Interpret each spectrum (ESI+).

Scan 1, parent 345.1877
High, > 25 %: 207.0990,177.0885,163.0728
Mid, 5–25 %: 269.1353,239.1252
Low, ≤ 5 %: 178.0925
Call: Ion formula probably C13H25N6O5+. This ion alone may not settle the call. RT 4.3 min.
Annotated peaks: 163.0728 C6H7N6+ (loss of C7H18O5) | 177.0885 C7H9N6+ (loss of C6H16O5) | 239.1252 C9H15N6O2+ (loss of C4H10O3) | 269.1353 C10H17N6O3+ (loss of C3H8O2)

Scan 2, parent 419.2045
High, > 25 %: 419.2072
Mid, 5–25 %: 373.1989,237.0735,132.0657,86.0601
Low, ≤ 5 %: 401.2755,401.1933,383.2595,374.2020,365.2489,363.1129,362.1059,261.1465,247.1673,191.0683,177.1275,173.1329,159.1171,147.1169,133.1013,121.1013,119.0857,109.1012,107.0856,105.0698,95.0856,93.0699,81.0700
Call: Mass differences fit H2O to 401.1933, CH2O2 to 373.1989. Fragments with one fitting formula: 173.1329 C13H17+, 159.1171 C12H15+, 147.1169 C11H15+, 133.1013 C10H13+, 132.0657 C5H10NO3+, 119.0857 C9H11+, 109.1012 C8H13+, 107.0856 C8H11+, 105.0698 C8H9+, 95.0856 C7H11+, 93.0699 C7H9+, 86.0601 C4H8NO+, 81.0700 C6H9+. RT 4.2 min.

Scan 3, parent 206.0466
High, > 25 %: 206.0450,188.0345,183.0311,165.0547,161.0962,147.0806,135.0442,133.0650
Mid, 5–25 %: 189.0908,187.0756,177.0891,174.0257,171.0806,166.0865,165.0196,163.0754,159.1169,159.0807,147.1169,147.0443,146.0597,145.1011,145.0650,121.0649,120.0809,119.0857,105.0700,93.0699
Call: Not annotated. RT 4.2 min.

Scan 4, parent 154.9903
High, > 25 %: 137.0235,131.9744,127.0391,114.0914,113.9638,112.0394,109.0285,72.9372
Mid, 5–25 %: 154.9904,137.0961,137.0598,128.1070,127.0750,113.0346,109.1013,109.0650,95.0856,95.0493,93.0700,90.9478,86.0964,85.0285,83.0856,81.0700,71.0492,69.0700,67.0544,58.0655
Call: Reads as iron adduct ion (FeC4H7N2O+). This scan alone may not settle the call. RT 4.3 min.

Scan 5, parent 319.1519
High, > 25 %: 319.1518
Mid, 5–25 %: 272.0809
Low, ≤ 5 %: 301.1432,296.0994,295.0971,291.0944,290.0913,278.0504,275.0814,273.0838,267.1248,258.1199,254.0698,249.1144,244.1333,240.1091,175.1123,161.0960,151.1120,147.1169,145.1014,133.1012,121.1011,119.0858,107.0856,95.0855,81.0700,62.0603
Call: Fragments with one fitting formula: 151.1120 C10H15O+, 147.1169 C11H15+, 145.1014 C11H13+, 133.1012 C10H13+, 119.0858 C9H11+, 107.0856 C8H11+, 95.0855 C7H11+, 81.0700 C6H9+, 62.0603 C2H8NO+. RT 4.3 min.

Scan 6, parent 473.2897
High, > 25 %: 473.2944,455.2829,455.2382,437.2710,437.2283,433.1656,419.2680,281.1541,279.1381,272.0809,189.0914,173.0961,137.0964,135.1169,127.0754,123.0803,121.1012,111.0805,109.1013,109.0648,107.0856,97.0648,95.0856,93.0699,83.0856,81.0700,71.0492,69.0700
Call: Tentative formulas, best first: C28H41O6+ 0.85. Under C28H41O6+: fragments: 281.1541 C19H21O2+, 189.0914 C12H13O2+, 173.0961 C12H13O+, 137.0964 C9H13O+, 135.1169 C10H15+, 127.0754 C7H11O2+, 123.0803 C8H11O+, 111.0805 C7H11O+, 109.1013 C8H13+, 109.0648 C7H9O+, 107.0856 C8H11+, 97.0648 C6H9O+, 95.0856 C7H11+, 93.0699 C7H9+, 83.0856 C6H11+, 81.0700 C6H9+, 71.0492 C4H7O+, 69.0700 C5H9+. RT 4.3 min.

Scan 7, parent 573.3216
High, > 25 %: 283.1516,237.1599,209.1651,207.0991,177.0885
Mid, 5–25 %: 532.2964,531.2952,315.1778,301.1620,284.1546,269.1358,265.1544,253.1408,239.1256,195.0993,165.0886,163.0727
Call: Ion formula probably C36H45O6+. This ion alone may not settle the call. Some main peaks are unassigned, so the spectrum may be mixed. RT 4.2 min.

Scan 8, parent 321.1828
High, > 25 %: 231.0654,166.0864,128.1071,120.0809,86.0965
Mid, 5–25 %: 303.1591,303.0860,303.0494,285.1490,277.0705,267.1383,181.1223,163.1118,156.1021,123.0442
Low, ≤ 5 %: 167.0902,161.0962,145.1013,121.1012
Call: Fragments with one fitting formula: 166.0864 C9H12NO2+, 163.1118 C11H15O+, 156.1021 C8H14NO2+, 128.1071 C7H14NO+, 123.0442 C7H7O2+, 120.0809 C8H10N+, 86.0965 C5H12N+. Possible markers: 120.0809 (phenylalanine immonium), 86.0965 (leucine or isoleucine immonium). RT 4.2 min.

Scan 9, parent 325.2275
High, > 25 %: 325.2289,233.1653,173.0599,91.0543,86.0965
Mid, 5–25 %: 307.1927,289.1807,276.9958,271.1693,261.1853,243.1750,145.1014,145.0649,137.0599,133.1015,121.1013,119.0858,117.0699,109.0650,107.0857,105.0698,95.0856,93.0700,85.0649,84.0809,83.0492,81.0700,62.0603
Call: [M]+ of C21H29N2O, probably Denatonium, CC[N+](CC)(CC(=O)Nc1c(C)cccc1C)Cc1ccccc1. RT 4.3 min.
Chance of each structure for C21H29N2O [M]+: Denatonium, CC[N+](CC)(CC(=O)Nc1c(C)cccc1C)Cc1ccccc1: 78% | something else: 22%
Annotated peaks: 62.0603 C2H8NO+ | 81.0700 C6H9+ | 83.0492 C5H7O+ | 84.0809 C5H10N+ | 85.0649 C5H9O+ | 86.0965 C5H12N+ | 91.0543 C7H7+ benzyl/tropylium | 93.0700 C7H9+ | 95.0856 C7H11+ | 105.0698 C8H9+ | 107.0857 C8H11+ | 109.0650 C7H9O+ | 117.0699 C9H9+ | 119.0858 C9H11+ | 133.1015 C10H13+ (loss of C11H16N2O) | 145.0649 C10H9O+ (loss of C11H20N2) | 145.1014 C11H13+ (loss of C10H16N2O) | 233.1653 C14H21N2O+ (loss of C7H8) | 243.1750 C17H23O+ (loss of C4H6N2) | 307.1927 C21H25NO+• | 325.2289 precursor

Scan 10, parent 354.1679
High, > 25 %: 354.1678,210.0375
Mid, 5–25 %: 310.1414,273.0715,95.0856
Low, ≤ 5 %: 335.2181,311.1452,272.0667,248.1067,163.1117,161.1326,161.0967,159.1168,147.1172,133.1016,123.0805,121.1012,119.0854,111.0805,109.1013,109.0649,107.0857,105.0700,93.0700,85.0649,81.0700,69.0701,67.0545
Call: Ion C19H25NNaO4+, likely [M+Na]+ of C19H25NO4; structure open. RT 4.2 min.
Chance of each structure for C19H25NO4 [M+Na]+: CC(O)C1NC(=O)C(=C(O)C2(C)C(C)C=CC3CCC=CC32)C1=O (in silico): 8% | Solanopyrone C, CC1C=CC2CCCCC2C1c1cc(NCCO)c(C=O)c(=O)o1: 4% | something else: 88%
Annotated peaks: 67.0545 C5H7+ | 69.0701 C5H9+ | 81.0700 C6H9+ | 85.0649 C5H9O+ | 93.0700 C7H9+ | 95.0856 C7H11+ | 105.0700 C8H9+ | 107.0857 C8H11+ | 109.0649 C7H9O+ | 109.1013 C8H13+ | 111.0805 C7H11O+ | 119.0854 C9H11+ | 123.0805 C8H11O+ | 133.1016 C10H13+ | 147.1172 C11H15+ | 159.1168 C12H15+ (loss of C7H10NNaO4) | 161.0967 C11H13O+ (loss of C8H12NNaO3) | 161.1326 C12H17+ (loss of C7H8NNaO4) | 163.1117 C11H15O+ (loss of C8H10NNaO3) | 248.1067 C17H14NO+ (loss of C2H11NaO3) | 310.1414 C17H21NNaO3+ (loss of C2H4O) | 354.1678 precursor

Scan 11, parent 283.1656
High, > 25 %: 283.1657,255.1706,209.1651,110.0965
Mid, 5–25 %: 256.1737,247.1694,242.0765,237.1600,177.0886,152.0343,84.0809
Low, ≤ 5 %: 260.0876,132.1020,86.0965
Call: Ion C14H23N2O4+, likely [M+H]+ of C14H22N2O4; structure open. RT 4.2 min.
Annotated peaks: 84.0809 C5H10N+ (loss of C9H13NO4) | 86.0965 C5H12N+ (loss of C9H11NO4) | 110.0965 C7H12N+ (loss of C7H11NO4) | 132.1020 C6H14NO2+ (loss of C8H9NO2) | 152.0343 C7H6NO3+ (loss of C7H17NO) | 209.1651 C12H21N2O+ (loss of C2H2O3) | 237.1600 C13H21N2O2+ (loss of CH2O2) | 255.1706 C13H23N2O3+ (loss of CO) | 283.1657 precursor

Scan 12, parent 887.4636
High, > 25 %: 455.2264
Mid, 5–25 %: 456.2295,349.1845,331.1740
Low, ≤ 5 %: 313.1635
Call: Ion C44H64N8NaO10+, likely [2M+Na]+ of C22H32N4O5; structure open. This ion alone may not settle the call. RT 4.1 min.
Annotated peaks: 313.1635 C15H22N4NaO2+

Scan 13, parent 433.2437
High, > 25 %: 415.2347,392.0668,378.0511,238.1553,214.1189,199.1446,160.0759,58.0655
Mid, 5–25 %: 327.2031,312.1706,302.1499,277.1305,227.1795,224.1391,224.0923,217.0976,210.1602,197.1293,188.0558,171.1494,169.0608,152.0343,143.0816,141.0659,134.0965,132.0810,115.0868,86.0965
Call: [M+H]+ of C22H32N4O5; a weak lead is CC(C)CC1NC(=O)C(C)N(C)C(=O)CNC(=O)C(C(O)c2ccccc2)N(C)C1=O or something close to it. RT 4.2 min.
Chance of each structure for C22H32N4O5 [M+H]+: CC(C)CC1NC(=O)C(C)N(C)C(=O)CNC(=O)C(C(O)c2ccccc2)N(C)C1=O: 62% | something else: 38%
Annotated peaks: 58.0655 C3H8N+ | 86.0965 C5H12N+ | 115.0868 C5H11N2O+ | 132.0810 C9H10N+ | 134.0965 C9H12N+ | 141.0659 C6H9N2O2+ | 143.0816 C6H11N2O2+ | 152.0343 C7H6NO3+ | 160.0759 C10H10NO+ | 169.0608 C7H9N2O3+ | 171.1494 C9H19N2O+ | 188.0558 C7H10NO5+ | 197.1293 C10H17N2O2+ | 199.1446 C10H19N2O2+ | 210.1602 C11H20N3O+ | 214.1189 C9H16N3O3+ | 217.0976 C12H13N2O2+ | 224.0923 C11H14NO4+ | 224.1391 C11H18N3O2+ | 227.1795 C17H23+ | 238.1553 C12H20N3O2+ (loss of C10H13NO3) | 277.1305 C13H17N4O3+ (loss of C9H16O2) | 302.1499 C16H20N3O3+ (loss of C6H13NO2) | 312.1706 C18H22N3O2+ (loss of C4H11NO3) | 327.2031 C15H27N4O4+ (loss of C7H6O) | 415.2347 C22H31N4O4+ (loss of H2O)

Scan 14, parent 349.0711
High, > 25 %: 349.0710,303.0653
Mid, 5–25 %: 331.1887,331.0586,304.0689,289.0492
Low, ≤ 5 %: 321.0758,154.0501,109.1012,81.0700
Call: Ion C20H13O6+, likely [M+H]+ of C20H12O6; structure open. RT 4.3 min.
Chance of each structure for C20H12O6 [M+H]+: O=c1ccc2c3c4c(c(O)cc3c3ccc(O)c1c3-2)C(O)C1OC1C=4O: 18% | Daldinone B, O=C1C(O)c2c(O)cc3c(c2C2OC12)-c1ccc(O)c2c(O)ccc-3c12: 4% | Altertoxin III, O=C1c2c(O)ccc3c2C(c2ccc(O)c4c2C3C2OC2C4=O)C2OC12: 4% | O=C1c2c(O)ccc3c2C(C2OC12)C1c2c-3ccc(O)c2C(=O)C2OC21 (in silico): 4% | something else: 70%
Annotated peaks: 303.0653 C19H11O4+ (loss of CH2O2) | 321.0758 C19H13O5+ (loss of CO) | 349.0710 precursor

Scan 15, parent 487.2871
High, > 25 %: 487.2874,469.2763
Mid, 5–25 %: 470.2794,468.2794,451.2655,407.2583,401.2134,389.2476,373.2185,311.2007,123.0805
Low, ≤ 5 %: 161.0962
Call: Mass differences fit H2O to 469.2763. Fragments with one fitting formula: 123.0805 C8H11O+. RT 4.2 min.

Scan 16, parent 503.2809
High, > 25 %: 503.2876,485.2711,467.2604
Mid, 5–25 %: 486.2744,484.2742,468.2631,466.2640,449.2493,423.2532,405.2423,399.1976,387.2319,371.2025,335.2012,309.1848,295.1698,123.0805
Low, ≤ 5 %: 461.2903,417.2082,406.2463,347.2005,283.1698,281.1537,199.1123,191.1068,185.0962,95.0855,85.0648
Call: Mass differences fit H2O to 485.2711, 2 H2O to 467.2604. Fragments with one fitting formula: 123.0805 C8H11O+, 95.0855 C7H11+, 85.0648 C5H9O+. RT 4.3 min.

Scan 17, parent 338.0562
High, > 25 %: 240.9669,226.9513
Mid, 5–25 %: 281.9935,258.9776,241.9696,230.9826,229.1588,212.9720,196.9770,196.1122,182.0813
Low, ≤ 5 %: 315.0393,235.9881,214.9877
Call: Reads as inorganic or metal-containing ion. RT 4.3 min.

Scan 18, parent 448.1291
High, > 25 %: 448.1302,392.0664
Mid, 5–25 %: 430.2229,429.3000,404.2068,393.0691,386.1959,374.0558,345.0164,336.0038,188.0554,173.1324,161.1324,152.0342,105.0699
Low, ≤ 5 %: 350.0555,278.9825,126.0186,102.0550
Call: Mass differences fit C4H8 to 392.0664. Fragments with one fitting formula: 173.1324 C13H17+, 161.1324 C12H17+, 105.0699 C8H9+. Tentative formulas, best first: C18H28NO8P2+ 0.21. RT 4.3 min.

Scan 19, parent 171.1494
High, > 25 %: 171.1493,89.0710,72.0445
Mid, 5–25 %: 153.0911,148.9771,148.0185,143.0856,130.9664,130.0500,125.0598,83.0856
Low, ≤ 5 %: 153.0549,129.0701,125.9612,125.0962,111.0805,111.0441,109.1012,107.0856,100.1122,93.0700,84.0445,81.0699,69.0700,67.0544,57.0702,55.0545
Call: Tentatively 3-Cyclohexyl-1,1-dimethylurea, CN(C)C(=O)NC1CCCCC1 (C9H18N2O, [M+H]+). RT 4.3 min.
Chance of each structure for C9H18N2O [M+H]+: 3-Cyclohexyl-1,1-dimethylurea, CN(C)C(=O)NC1CCCCC1: 51% | something else: 49%
Annotated peaks: 55.0545 C4H7+ (loss of C5H12N2O) | 57.0702 C4H9+ (loss of C5H10N2O) | 67.0544 C5H7+ (loss of C4H12N2O) | 69.0700 C5H9+ (loss of C4H10N2O) | 72.0445 C3H6NO+ (loss of C6H13N) | 81.0699 C6H9+ (loss of C3H10N2O) | 83.0856 C6H11+ (loss of C3H8N2O) | 84.0445 C4H6NO+ (loss of C5H13N) | 89.0710 C3H9N2O+ (loss of C6H10) | 93.0700 C7H9+ (loss of C2H10N2O) | 100.1122 C6H14N+ (loss of C3H5NO) | 107.0856 C8H11+ (loss of CH8N2O) | 109.1012 C8H13+ (loss of CH6N2O) | 111.0805 C7H11O+ (loss of C2H8N2) | 125.0962 C8H13O+ (loss of CH6N2) | 171.1493 precursor

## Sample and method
Organism: Alternaria
Acquired on: Q Exactive
Study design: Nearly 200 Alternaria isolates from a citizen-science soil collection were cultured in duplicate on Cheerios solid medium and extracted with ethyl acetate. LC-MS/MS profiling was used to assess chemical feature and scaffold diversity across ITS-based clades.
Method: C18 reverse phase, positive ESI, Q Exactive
Extract: ethyl acetate
Material: fungal culture extract
Time: 3 weeks
Study: Chemical and Genetic Fungal Diversity
Keywords: LCMS, ALTERNARIA
